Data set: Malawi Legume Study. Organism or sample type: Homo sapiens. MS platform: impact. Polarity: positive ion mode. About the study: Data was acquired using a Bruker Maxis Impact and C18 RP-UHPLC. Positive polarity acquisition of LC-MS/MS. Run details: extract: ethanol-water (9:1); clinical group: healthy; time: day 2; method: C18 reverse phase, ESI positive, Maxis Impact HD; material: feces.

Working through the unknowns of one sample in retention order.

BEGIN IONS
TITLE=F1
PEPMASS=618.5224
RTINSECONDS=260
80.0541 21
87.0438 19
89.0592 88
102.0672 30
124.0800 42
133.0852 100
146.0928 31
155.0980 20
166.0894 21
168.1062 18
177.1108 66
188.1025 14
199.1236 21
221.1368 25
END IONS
By mass alone: 89.0592 C4H9O2+, 87.0438 C4H7O2+. Commonly read as 89.0592 (polyethylene glycol unit), though other structures fit.

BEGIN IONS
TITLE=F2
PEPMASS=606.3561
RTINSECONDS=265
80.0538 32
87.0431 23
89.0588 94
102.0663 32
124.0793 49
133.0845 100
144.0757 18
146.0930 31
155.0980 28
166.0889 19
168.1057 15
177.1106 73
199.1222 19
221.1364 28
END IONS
By mass alone: 144.0757 C5H10N3O2+, 89.0588 C4H9O2+, 87.0431 C4H7O2+. Commonly read as 89.0588 (polyethylene glycol unit), though other structures fit.

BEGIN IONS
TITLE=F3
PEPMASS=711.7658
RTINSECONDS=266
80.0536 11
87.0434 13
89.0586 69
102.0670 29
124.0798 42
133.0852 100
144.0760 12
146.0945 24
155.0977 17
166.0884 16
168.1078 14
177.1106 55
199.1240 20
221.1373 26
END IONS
By mass alone: 144.0760 C5H10N3O2+, 89.0586 C4H9O2+, 87.0434 C4H7O2+. Commonly read as 89.0586 (polyethylene glycol unit), though other structures fit.

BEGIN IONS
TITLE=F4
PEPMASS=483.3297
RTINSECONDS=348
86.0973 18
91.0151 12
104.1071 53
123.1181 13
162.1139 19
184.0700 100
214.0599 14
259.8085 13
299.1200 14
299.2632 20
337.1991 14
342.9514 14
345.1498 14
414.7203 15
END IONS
By mass alone: 123.1181 C9H15+, 104.1071 C5H14NO+, 86.0973 C5H12N+. Commonly read as 104.1071 (choline), 86.0973 (leucine or isoleucine immonium), though other structures fit.

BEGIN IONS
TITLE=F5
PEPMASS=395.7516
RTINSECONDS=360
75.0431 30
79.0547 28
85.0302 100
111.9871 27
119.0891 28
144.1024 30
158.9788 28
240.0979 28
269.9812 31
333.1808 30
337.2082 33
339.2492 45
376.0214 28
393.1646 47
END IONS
By mass alone: 79.0547 C6H7+, 75.0431 C3H7O2+.

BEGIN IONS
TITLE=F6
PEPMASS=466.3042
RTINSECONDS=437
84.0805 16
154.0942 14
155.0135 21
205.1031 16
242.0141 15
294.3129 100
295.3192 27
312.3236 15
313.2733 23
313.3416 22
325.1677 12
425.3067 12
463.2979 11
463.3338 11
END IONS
By mass alone: 84.0805 C5H10N+. Commonly read as 84.0805 (lysine or pipecolate immonium), though other structures fit.
